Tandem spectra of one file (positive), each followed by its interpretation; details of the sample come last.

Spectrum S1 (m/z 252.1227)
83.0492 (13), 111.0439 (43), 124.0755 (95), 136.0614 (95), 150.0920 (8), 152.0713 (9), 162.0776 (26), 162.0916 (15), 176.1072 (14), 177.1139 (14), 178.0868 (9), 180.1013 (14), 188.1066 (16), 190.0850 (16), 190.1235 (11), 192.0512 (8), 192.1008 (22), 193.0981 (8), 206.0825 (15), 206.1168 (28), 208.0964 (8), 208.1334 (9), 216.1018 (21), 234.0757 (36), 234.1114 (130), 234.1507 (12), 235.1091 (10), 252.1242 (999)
Losses from the precursor: H2O to 234.1114, 2 H2O to 216.1018, CH2O2 to 206.1168, C2H4O2 to 192.1008. Low-mass fragments fit 136.0614 C5H6N5+, 124.0755 C7H10NO+, 111.0439 C6H7O2+, 83.0492 C5H7O+. It comes off at 54 s.

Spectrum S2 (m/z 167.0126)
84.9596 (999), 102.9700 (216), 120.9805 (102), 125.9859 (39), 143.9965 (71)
Likely inorganic or metal-containing ion. Estimated probability 0.80. It comes off at 59 s.

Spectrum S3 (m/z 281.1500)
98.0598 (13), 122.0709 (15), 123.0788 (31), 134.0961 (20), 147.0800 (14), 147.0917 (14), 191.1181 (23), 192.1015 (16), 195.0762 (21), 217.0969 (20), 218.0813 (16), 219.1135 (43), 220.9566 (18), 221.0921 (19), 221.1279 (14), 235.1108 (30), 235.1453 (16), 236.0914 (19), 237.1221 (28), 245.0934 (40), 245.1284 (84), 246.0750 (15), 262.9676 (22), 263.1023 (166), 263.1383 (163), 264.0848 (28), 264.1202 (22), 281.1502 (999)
Ion formula C14H21N2O4+; adduct and structure open. It comes off at 87 s.

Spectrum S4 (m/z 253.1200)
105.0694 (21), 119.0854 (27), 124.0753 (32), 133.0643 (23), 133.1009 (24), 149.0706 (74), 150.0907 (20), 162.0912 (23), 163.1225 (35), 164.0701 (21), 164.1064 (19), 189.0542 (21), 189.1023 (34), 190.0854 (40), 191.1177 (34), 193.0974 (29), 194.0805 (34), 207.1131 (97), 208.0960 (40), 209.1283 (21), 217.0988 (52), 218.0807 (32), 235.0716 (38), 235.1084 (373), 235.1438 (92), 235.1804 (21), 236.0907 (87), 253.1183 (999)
Losses from the precursor: H2O to 235.1084, 2 H2O to 217.0988. Low-mass fragments fit 163.1225 C10H15N2+, 119.0854 C9H11+, 105.0694 C8H9+. Tentative formulas, best first: C10H22O5P+ 0.30. It comes off at 91 s.

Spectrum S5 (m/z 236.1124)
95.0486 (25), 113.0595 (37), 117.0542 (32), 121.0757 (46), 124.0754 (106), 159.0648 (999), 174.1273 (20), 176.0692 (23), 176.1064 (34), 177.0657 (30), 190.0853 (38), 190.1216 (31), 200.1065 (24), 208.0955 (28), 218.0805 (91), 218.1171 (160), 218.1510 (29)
[M+NH4]+ of C9H14O6, probably triacetin, CC(=O)OCC(COC(C)=O)OC(C)=O. Estimated probability 0.80. It comes off at 98 s.
Ranked candidates for C9H14O6 [M+NH4]+: triacetin, CC(=O)OCC(COC(C)=O)OC(C)=O 0.80 | 1,1-diacetyloxypropan-2-yl acetate, CC(=O)OC(C)C(OC(C)=O)OC(C)=O 0.04 | something else 0.16
Peaks: m/z 159.0648 C7H11O4+ loss of C2H7NO2

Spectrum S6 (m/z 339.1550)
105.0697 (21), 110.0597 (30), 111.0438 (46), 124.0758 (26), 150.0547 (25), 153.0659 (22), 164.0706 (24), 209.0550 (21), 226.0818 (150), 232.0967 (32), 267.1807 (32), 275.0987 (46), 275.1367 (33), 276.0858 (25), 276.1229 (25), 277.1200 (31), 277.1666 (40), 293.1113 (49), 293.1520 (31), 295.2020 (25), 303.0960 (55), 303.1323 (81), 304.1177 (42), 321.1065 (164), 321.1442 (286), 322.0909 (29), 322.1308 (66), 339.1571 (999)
Losses from the precursor: H2O to 321.1442, H2O + NH3 to 304.1177. Low-mass fragments fit 153.0659 C7H9N2O2+, 124.0758 C7H10NO+, 111.0438 C6H7O2+, 110.0597 C6H8NO+, 105.0697 C8H9+. It comes off at 128 s.

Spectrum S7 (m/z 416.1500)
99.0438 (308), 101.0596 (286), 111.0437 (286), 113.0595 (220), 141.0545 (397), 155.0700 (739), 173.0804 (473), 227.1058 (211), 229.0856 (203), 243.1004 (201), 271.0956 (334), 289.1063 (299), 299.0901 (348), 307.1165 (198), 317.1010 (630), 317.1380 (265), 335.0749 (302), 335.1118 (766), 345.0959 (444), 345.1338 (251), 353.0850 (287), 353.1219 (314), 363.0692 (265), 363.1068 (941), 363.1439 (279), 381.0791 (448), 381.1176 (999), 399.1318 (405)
Low-mass fragments fit 173.0804 C8H13O4+, 155.0700 C8H11O3+, 141.0545 C7H9O3+, 113.0595 C6H9O2+, 111.0437 C6H7O2+, 101.0596 C5H9O2+, 99.0438 C5H7O2+. It comes off at 129 s.

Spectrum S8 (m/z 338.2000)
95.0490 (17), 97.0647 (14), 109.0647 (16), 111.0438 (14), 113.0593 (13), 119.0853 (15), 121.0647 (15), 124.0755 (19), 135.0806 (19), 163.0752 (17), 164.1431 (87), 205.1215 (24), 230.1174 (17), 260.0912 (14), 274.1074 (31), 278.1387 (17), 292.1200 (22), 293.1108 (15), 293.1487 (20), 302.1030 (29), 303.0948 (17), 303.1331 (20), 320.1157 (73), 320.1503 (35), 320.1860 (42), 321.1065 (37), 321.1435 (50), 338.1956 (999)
Probably not a sample metabolite as such: calcium adduct ion, CaC14H35N2O2Cl+. Estimated probability 0.55. It comes off at 141 s.

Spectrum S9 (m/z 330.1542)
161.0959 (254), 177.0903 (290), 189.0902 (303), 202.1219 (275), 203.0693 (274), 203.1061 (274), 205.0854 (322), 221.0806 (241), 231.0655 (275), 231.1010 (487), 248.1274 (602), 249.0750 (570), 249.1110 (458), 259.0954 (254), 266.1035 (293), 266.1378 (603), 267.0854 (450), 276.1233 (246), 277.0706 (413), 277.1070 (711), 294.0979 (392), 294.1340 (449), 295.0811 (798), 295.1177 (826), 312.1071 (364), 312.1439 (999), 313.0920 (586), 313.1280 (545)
Ion C15H24NO7+, likely [M+H]+ of C15H23NO7; structure open. Estimated probability 0.84. It comes off at 145 s.
Peaks: m/z 313.1280 C15H21O7+ loss of NH3 | m/z 312.1439 C15H22NO6+ loss of H2O | m/z 295.1177 C15H19O6+ loss of H2O + NH3 | m/z 294.1340 C15H20NO5+ loss of 2 H2O | m/z 277.1070 C15H17O5+ loss of 2 H2O + NH3 | m/z 276.1233 C15H18NO4+ loss of 3 H2O | m/z 267.0854 C13H15O6+ loss of C2H9NO | m/z 266.1378 C14H20NO4+ loss of CH2O2 + H2O | m/z 259.0954 C15H15O4+ loss of H9NO3 | m/z 249.1110 C14H17O4+ loss of CH7NO3 | m/z 249.0750 C13H13O5+ loss of C2H11NO2 | m/z 248.1274 C14H18NO3+ loss of CH6O4 | m/z 231.1010 C14H15O3+ loss of CH9NO4 | m/z 231.0655 C13H11O4+ loss of C2H13NO3 | m/z 221.0806 C12H13O4+ | m/z 205.0854 C12H13O3+ | m/z 203.1061 C13H15O2+ | m/z 203.0693 C12H11O3+ | m/z 202.1219 C13H16NO+ | m/z 189.0902 C12H13O2+ | m/z 177.0903 C11H13O2+ | m/z 161.0959 C11H13O+

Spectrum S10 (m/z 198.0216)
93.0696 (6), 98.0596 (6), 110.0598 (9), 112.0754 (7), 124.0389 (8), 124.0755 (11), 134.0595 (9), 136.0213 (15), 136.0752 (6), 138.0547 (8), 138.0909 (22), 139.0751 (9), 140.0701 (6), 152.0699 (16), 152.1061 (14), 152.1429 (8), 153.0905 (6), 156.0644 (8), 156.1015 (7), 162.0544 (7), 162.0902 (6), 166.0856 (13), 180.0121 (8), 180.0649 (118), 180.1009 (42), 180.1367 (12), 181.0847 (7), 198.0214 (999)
Low-mass fragments fit 138.0547 C7H8NO2+, 124.0389 C6H6NO2+, 110.0598 C6H8NO+. It comes off at 150 s.

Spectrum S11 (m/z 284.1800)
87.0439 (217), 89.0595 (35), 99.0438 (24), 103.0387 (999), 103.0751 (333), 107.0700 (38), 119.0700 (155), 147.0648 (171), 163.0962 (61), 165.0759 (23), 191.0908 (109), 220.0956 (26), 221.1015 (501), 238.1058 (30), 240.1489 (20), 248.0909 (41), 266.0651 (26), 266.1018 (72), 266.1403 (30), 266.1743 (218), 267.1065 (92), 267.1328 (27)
Low-mass fragments fit 163.0962 C7H15O4+, 119.0700 C5H11O3+, 103.0751 C5H11O2+. It comes off at 152 s.

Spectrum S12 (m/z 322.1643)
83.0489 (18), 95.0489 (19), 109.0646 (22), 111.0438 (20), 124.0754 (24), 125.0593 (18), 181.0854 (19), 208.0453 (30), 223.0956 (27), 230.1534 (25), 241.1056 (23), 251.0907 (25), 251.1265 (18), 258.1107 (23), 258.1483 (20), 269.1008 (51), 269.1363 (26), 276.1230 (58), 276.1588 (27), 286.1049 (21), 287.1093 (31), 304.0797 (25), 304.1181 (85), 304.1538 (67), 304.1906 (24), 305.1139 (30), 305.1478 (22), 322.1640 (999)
Ion formula C17H24NO5+; adduct and structure open. This scan alone may not settle the call. Estimated probability 0.90. It comes off at 156 s.
Peaks: m/z 322.1640 C17H24NO5+ (precursor) | m/z 304.1538 C17H22NO4+ loss of H2O | m/z 276.1588 C16H22NO3+ loss of CH2O2 | m/z 276.1230 C15H18NO4+ loss of C2H6O | m/z 258.1483 C16H20NO2+ loss of CH2O2 + H2O | m/z 251.1265 C14H19O4+ loss of C3H5NO | m/z 251.0907 C13H15O5+ loss of C4H9N | m/z 241.1056 C12H17O5+ loss of C5H7N | m/z 230.1534 C15H20NO+ loss of C2H4O4 | m/z 223.0956 C12H15O4+ loss of C5H9NO | m/z 181.0854 C10H13O3+ | m/z 125.0593 C7H9O2+ | m/z 124.0754 C7H10NO+ | m/z 111.0438 C6H7O2+ | m/z 109.0646 C7H9O+ | m/z 95.0489 C6H7O+ | m/z 83.0489 C5H7O+

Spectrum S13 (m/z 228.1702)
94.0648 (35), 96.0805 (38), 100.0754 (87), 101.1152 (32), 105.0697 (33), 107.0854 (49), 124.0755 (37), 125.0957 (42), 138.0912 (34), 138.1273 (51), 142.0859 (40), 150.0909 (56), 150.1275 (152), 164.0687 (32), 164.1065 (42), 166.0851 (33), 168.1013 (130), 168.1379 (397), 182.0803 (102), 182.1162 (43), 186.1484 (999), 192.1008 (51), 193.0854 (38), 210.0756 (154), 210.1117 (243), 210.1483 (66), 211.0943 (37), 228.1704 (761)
Best ion formula, uncertain: C11H22N3O2+. Estimated probability 0.80. It comes off at 158 s.
Peaks: m/z 228.1704 C11H22N3O2+ (precursor) | m/z 186.1484 C10H20NO2+ loss of CH2N2 | m/z 182.1162 C10H16NO2+ loss of CH6N2 | m/z 168.1379 C10H18NO+ loss of CH4N2O | m/z 168.1013 C9H14NO2+ loss of C2H8N2 | m/z 164.1065 C10H14NO+ loss of CH8N2O | m/z 150.1275 C10H16N+ loss of CH6N2O2 | m/z 150.0909 C9H12NO+ loss of C2H10N2O | m/z 142.0859 C7H12NO2+ loss of C4H10N2 | m/z 138.1273 C9H16N+ loss of C2H6N2O2 | m/z 125.0957 C8H13O+ | m/z 107.0854 C8H11+ | m/z 100.0754 C5H10NO+

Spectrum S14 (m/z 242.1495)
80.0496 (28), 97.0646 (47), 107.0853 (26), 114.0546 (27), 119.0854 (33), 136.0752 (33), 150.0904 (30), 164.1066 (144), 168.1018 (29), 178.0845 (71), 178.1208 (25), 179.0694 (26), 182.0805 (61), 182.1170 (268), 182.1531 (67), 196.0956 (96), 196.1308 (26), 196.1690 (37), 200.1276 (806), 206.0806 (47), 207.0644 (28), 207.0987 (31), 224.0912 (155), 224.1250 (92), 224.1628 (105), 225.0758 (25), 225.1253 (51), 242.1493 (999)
Ion C11H20N3O3+, likely [M+H]+ of C11H19N3O3; structure open. Estimated probability 0.87. It comes off at 164 s.
Ranked candidates for C11H19N3O3 [M+H]+: CC1(O)CC2CNC(=N)NC2(C)C(=O)CC1O 0.06 | CC12CC3CNC(=N)NC3(C)C(O)(CC1O)O2 0.04 | something else 0.90
Peaks: m/z 242.1493 C11H20N3O3+ (precursor) | m/z 200.1276 C10H18NO3+ loss of CH2N2 | m/z 196.0956 C10H14NO3+ loss of CH6N2 | m/z 182.1170 C10H16NO2+ loss of CH4N2O | m/z 182.0805 C9H12NO3+ loss of C2H8N2 | m/z 164.1066 C10H14NO+ loss of CH6N2O2 | m/z 136.0752 C8H10NO+ | m/z 119.0854 C9H11+ | m/z 97.0646 C6H9O+

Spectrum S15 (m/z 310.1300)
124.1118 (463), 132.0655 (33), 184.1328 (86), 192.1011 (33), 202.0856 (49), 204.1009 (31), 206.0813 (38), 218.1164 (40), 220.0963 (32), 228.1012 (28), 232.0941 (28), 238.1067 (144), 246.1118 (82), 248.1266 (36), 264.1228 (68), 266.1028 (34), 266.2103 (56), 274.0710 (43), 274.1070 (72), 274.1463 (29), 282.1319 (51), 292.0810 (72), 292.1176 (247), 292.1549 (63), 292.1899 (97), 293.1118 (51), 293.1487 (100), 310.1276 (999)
Best ion formula, uncertain: C15H20NO6+. Estimated probability 0.79. It comes off at 173 s.
Peaks: m/z 310.1276 C15H20NO6+ (precursor) | m/z 292.1176 C15H18NO5+ loss of H2O | m/z 282.1319 C14H20NO5+ loss of CO | m/z 274.1070 C15H16NO4+ loss of 2 H2O | m/z 264.1228 C14H18NO4+ loss of CH2O2 | m/z 248.1266 C14H18NO3+ loss of CH2O3 | m/z 246.1118 C14H16NO3+ loss of CH2O2 + H2O | m/z 238.1067 C12H16NO4+ loss of C3H4O2 | m/z 228.1012 C14H14NO2+ loss of CH6O4 | m/z 220.0963 C12H14NO3+ loss of C3H6O3 | m/z 218.1164 C13H16NO2+ loss of C2H4O4 | m/z 206.0813 C11H12NO3+ | m/z 204.1009 C12H14NO2+ | m/z 202.0856 C12H12NO2+ | m/z 192.1011 C11H14NO2+ | m/z 132.0655 C5H10NO3+ | m/z 124.1118 C8H14N+

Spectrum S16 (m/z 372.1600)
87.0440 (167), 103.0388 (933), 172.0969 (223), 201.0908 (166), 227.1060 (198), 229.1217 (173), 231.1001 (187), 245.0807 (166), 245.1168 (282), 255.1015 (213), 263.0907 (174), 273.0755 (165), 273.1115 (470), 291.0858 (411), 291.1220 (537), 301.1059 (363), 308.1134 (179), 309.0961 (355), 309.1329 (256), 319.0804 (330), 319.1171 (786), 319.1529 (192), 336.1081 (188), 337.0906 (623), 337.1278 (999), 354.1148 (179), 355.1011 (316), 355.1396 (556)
Likely metal adduct ion. Estimated probability 0.73. It comes off at 179 s.

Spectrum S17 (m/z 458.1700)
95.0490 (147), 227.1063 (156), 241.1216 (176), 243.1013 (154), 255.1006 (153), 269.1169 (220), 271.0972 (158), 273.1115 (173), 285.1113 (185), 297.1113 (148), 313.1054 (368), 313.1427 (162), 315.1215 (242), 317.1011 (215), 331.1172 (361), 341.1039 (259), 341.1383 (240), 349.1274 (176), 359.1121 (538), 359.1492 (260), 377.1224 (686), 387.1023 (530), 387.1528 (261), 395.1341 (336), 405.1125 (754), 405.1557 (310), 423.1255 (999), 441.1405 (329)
Low-mass fragments fit 95.0490 C6H7O+. It comes off at 182 s.

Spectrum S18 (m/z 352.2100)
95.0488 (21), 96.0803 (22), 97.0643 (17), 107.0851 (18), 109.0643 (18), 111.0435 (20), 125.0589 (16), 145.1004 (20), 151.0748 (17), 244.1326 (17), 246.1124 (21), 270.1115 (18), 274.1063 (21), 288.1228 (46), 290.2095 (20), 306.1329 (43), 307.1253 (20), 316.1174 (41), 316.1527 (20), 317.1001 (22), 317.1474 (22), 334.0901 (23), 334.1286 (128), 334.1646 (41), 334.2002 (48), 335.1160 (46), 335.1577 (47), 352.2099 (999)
Losses from the precursor: H2O to 334.2002. Low-mass fragments fit 111.0435 C6H7O2+, 109.0643 C7H9O+, 107.0851 C8H11+, 97.0643 C6H9O+, 96.0803 C6H10N+, 95.0488 C6H7O+. It comes off at 190 s.

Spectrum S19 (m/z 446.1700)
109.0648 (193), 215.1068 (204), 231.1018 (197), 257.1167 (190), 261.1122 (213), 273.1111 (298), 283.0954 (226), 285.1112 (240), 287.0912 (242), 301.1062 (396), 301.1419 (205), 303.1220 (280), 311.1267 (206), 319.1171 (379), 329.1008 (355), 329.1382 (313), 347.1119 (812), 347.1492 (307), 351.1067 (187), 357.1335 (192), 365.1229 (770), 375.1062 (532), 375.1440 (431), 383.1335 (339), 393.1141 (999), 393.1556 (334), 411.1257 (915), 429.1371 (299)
Low-mass fragments fit 109.0648 C7H9O+. It comes off at 191 s.
